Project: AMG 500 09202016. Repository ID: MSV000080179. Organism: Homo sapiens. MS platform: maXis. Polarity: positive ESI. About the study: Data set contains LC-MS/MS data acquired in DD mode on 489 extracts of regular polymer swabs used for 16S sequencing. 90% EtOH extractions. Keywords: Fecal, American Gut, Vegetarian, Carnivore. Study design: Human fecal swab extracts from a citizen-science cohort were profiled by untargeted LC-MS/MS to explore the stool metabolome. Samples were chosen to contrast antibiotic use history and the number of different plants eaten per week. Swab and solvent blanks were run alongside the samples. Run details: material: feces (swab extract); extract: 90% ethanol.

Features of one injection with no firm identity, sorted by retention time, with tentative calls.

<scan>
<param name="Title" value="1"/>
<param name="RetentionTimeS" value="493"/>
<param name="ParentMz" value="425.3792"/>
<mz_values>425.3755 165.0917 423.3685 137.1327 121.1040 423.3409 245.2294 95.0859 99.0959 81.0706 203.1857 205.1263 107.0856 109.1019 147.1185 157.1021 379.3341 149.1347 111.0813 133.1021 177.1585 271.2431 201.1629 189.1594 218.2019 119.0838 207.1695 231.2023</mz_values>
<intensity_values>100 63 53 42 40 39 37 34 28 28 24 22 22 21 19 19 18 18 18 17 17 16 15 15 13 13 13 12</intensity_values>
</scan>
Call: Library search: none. No formula scored well. Fragments with one fitting formula: 157.1021 C12H13+, 147.1185 C11H15+, 137.1327 C10H17+, 133.1021 C10H13+, 111.0813 C7H11O+, 109.1019 C8H13+, 107.0856 C8H11+, 95.0859 C7H11+, 81.0706 C6H9+.

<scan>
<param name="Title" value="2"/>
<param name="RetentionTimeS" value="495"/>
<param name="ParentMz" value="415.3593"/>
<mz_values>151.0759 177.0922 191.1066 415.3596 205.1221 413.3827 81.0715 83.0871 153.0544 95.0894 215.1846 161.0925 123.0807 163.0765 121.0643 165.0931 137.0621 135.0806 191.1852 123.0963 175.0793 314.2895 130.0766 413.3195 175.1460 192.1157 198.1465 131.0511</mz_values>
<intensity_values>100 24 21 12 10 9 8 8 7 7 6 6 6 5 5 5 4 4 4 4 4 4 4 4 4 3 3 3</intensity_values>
<assignment>"C9H11O2+" "C11H13O2+" "" "C28H47O2+ precursor" "" "" "" "" "" "" "" "" "C8H11O+" "C10H11O2+" "" "" "" "C9H11O+" "" "" "" "" "" "" "" "" "" ""</assignment>
</scan>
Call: Ion formula probably C28H47O2+. Likely class: Prenol lipids.
Candidates for C28H46O2 [M+H]+, with the chance of each: 0.10 CC(=CCCC(C)CCCC1(C)CCc2cc(O)c(C)c(C)c2O1)CCCC(C)C | 0.09 CC(=CCCC1(C)CCc2cc(O)c(C)c(C)c2O1)CCCC(C)CCCC(C)C | 0.07 CC(C)=CCCC(C)CCCC(C)CCCC1(C)CCc2cc(O)c(C)c(C)c2O1 | 0.06 CC(=CCCC(C)CCCC1(C)CCc2c(C)c(O)cc(C)c2O1)CCCC(C)C | 0.06 CC(=CCCC1(C)CCc2c(C)c(O)cc(C)c2O1)CCCC(C)CCCC(C)C | 0.62 something else

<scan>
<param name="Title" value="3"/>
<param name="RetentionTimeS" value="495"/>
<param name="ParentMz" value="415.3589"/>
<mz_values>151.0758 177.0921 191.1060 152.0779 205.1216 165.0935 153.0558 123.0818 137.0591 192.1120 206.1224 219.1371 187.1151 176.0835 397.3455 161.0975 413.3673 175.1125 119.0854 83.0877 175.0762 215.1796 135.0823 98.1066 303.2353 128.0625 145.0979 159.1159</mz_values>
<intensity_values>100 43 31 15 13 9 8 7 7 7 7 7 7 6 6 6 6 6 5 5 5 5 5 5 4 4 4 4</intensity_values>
<assignment>"C9H11O2+" "C11H13O2+" "" "" "" "" "" "C8H11O+" "" "" "" "" "" "" "" "C11H13O+" "" "C12H15O+" "C9H11+" "" "C11H11O2+" "C16H23+" "" "" "C20H31O2+ (C8H16 lost)" "" "" ""</assignment>
</scan>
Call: Ion formula probably C28H47O2+. This scan alone may not settle the call.
Candidates for C28H46O2 [M+H]+, with the chance of each: 0.10 CC(=CCCC(C)CCCC1(C)CCc2cc(O)c(C)c(C)c2O1)CCCC(C)C | 0.09 CC(C)=CCCC(C)CCCC(C)CCCC1(C)CCc2cc(O)c(C)c(C)c2O1 | 0.07 CC(=CCCC(C)CCCC1(C)CCc2c(C)c(O)cc(C)c2O1)CCCC(C)C | 0.06 CC(C)=CCCC(C)CCCC(C)CCCC1(C)CCc2c(C)c(O)cc(C)c2O1 | 0.06 CC(=CCCC1(C)CCc2cc(O)c(C)c(C)c2O1)CCCC(C)CCCC(C)C | 0.62 something else

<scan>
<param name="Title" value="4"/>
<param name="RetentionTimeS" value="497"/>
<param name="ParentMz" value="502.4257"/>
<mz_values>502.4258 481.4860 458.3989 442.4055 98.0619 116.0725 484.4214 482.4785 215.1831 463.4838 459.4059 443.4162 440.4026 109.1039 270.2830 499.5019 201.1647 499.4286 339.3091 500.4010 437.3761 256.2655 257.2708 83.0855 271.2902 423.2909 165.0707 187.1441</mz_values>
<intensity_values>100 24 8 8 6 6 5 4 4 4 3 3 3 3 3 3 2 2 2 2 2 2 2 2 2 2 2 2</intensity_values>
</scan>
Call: Ion formula probably C32H56NO3+. This scan alone may not settle the call.

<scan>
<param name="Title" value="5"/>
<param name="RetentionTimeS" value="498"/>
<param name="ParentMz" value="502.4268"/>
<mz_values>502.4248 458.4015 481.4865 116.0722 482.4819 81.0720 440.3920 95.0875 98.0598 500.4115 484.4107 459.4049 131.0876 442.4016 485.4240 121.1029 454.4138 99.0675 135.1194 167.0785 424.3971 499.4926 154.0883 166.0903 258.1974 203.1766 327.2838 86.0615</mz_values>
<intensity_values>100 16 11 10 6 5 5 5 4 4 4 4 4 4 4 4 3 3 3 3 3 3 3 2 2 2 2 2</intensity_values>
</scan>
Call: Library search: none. No formula scored well. Fragments with one fitting formula: 116.0722 C5H10NO2+.

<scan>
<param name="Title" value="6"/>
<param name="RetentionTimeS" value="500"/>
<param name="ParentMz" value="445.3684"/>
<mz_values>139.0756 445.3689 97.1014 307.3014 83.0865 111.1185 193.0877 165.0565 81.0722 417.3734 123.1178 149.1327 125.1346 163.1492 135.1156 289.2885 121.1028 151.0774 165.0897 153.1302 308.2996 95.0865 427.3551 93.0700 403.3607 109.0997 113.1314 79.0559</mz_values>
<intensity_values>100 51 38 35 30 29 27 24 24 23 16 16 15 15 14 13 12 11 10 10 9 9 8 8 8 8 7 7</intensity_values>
<assignment>"C8H11O2+" "C29H49O3+ precursor" "C7H13+" "C21H39O+ (C8H10O2 lost)" "C6H11+" "" "C11H13O3+" "C9H9O3+" "" "C28H49O2+ (CO lost)" "C9H15+" "C11H17+" "" "C12H19+" "" "" "C9H13+" "" "" "" "" "C7H11+" "" "C7H9+" "C27H47O2+ (C2H2O lost)" "" "" ""</assignment>
</scan>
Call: Ion formula probably C29H49O3+.

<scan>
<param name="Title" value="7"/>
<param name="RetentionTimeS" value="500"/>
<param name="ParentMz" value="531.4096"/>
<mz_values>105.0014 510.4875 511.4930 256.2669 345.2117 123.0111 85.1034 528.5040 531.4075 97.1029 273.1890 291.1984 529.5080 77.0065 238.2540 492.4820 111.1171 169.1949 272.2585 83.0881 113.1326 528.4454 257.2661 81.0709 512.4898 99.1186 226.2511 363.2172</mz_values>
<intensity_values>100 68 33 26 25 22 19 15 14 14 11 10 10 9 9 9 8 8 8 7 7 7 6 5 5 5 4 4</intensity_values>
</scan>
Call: Composition C30H59O5S+; not identified further. This scan alone may not settle the call. Some main peaks are unassigned, so the spectrum may be mixed.

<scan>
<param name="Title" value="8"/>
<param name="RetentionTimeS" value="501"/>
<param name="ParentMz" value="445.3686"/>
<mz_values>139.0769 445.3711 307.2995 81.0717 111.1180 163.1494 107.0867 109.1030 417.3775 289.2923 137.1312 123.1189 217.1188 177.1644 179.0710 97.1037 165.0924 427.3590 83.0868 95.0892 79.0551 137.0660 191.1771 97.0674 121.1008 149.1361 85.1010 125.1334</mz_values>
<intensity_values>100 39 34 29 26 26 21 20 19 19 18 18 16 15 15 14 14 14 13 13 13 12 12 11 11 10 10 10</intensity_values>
<assignment>"C8H11O2+" "C29H49O3+ precursor" "" "" "C8H15+" "C12H19+" "C8H11+" "" "C28H49O2+ (CO lost)" "C21H37+ (C8H12O3 lost)" "" "" "" "C13H21+" "C10H11O3+" "" "C10H13O2+" "C29H47O2+ (H2O lost)" "C6H11+" "" "C6H7+" "" "" "" "" "" "C6H13+" "C9H17+"</assignment>
</scan>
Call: C29H49O3+; most likely C29H48O3 as [M+H]+. No structure assigned.

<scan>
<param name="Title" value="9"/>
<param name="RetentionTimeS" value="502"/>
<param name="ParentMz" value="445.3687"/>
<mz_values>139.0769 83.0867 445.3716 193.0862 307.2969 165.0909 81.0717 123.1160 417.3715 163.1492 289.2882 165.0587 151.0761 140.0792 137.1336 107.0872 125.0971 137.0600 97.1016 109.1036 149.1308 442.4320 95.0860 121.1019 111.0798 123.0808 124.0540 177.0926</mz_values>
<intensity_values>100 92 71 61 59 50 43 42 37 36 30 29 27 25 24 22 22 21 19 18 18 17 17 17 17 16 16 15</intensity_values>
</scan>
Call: Composition C29H49O3+; not identified further. This scan alone may not settle the call.

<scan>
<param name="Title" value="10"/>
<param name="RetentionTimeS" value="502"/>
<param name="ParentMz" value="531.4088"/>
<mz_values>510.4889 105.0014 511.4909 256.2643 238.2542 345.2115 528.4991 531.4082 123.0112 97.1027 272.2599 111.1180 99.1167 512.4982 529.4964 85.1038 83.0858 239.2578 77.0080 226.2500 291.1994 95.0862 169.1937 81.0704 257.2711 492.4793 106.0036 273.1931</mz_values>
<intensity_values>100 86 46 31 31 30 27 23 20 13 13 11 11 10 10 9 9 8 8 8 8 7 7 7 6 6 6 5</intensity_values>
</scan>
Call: Composition C30H59O5S+; not identified further. This scan alone may not settle the call. Some main peaks are unassigned, so the spectrum may be mixed.

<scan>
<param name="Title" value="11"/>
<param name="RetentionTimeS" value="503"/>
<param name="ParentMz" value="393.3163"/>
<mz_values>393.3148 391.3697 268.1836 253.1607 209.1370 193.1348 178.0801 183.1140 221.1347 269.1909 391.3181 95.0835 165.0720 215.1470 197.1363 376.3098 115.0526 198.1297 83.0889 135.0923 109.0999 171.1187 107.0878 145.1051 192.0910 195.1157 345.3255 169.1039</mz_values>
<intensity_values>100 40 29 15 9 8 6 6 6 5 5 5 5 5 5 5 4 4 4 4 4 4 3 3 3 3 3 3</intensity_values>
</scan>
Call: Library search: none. No formula scored well. Fragments with one fitting formula: 171.1187 C13H15+, 135.0923 C8H11N2+.

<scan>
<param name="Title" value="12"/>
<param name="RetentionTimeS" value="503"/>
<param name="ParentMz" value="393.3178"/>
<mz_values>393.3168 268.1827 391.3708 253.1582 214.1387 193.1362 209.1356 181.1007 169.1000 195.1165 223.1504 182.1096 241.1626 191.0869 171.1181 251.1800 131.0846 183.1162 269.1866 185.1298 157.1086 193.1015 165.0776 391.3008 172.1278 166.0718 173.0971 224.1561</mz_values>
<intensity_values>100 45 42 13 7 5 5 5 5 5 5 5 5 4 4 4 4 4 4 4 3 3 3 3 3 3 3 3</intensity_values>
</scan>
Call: Ion formula probably C28H41O+. This scan alone may not settle the call.

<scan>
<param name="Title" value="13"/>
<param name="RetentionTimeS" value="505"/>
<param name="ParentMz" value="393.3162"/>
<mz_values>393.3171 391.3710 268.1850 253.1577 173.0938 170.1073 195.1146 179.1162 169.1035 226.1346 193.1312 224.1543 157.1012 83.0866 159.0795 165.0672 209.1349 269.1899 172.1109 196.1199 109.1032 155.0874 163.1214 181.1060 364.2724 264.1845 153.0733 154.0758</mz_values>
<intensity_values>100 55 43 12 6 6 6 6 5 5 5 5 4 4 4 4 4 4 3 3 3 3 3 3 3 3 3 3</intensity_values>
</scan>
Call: Ion formula probably C28H41O+. This scan alone may not settle the call.

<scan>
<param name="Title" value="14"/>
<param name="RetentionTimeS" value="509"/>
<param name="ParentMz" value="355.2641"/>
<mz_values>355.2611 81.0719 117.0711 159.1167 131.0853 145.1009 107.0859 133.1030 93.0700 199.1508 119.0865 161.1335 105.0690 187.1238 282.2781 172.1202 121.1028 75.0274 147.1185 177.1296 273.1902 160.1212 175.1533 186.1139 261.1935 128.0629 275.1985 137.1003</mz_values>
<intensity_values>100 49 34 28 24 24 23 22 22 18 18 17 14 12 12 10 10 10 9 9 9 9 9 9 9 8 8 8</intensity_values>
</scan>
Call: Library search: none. No formula scored well. Fragments with one fitting formula: 161.1335 C12H17+, 147.1185 C11H15+, 121.1028 C9H13+, 119.0865 C9H11+, 117.0711 C9H9+, 107.0859 C8H11+, 93.0700 C7H9+.

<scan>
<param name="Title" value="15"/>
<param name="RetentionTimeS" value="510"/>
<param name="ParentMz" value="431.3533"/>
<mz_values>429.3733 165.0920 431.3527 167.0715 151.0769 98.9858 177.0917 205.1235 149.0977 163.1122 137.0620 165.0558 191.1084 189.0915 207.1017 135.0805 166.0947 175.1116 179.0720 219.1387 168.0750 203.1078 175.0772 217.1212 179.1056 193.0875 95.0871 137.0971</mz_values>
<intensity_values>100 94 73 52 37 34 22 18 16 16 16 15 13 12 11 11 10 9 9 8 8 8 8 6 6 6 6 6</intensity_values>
<assignment>"" "C10H13O2+" "C28H47O3+ precursor" "C9H11O3+" "C9H11O2+" "" "C11H13O2+" "C13H17O2+" "C10H13O+" "C11H15O+" "" "C9H9O3+" "C12H15O2+" "C12H13O2+" "C12H15O3+" "C9H11O+" "" "" "C10H11O3+" "C14H19O2+" "" "C13H15O2+" "C11H11O2+" "" "" "C11H13O3+" "C7H11+" "C9H13O+"</assignment>
</scan>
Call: Ion formula probably C28H47O3+. This scan alone may not settle the call.

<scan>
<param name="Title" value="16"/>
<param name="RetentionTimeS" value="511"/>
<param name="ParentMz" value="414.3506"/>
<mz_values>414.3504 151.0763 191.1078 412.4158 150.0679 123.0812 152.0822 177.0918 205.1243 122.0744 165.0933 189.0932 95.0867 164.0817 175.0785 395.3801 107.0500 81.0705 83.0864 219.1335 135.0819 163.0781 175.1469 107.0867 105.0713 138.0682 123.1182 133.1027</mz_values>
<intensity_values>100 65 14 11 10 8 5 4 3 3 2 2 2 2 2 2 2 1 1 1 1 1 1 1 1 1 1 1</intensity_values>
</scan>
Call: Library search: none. Tentative formulas, best first: C24H49NO2P+ (score 0.13, explains 72%). Fragments with one fitting formula: 123.0812 C8H11O+.

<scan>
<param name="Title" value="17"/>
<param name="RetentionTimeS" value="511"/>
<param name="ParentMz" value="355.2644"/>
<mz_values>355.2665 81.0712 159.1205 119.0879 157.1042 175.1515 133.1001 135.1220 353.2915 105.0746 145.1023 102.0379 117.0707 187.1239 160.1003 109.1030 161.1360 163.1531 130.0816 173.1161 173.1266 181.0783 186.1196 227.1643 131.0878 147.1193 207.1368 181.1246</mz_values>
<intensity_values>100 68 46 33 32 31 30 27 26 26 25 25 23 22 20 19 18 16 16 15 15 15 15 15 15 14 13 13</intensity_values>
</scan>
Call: Composition C24H35O2+; not identified further. Some main peaks are unassigned, so the spectrum may be mixed.

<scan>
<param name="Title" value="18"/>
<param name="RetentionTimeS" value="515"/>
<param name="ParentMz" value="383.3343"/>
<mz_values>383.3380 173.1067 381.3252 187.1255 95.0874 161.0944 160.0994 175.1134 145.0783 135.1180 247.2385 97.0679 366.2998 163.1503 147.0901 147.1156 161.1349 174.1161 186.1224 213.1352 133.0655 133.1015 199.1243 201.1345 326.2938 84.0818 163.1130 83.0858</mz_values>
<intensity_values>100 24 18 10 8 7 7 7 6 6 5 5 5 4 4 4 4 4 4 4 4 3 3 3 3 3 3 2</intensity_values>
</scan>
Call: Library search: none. No formula scored well. Fragments with one fitting formula: 163.1130 C11H15O+, 135.1180 C10H15+, 133.1015 C10H13+, 84.0818 C5H10N+, 83.0858 C6H11+.

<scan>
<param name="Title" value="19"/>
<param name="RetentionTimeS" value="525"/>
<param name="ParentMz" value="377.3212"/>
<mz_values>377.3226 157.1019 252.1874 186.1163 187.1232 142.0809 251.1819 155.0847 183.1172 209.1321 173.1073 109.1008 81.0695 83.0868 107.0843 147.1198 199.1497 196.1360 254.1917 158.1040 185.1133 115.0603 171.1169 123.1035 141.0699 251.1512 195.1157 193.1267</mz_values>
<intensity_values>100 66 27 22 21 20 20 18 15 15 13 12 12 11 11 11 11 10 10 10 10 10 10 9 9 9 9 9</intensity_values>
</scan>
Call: Ion formula probably C28H41+.
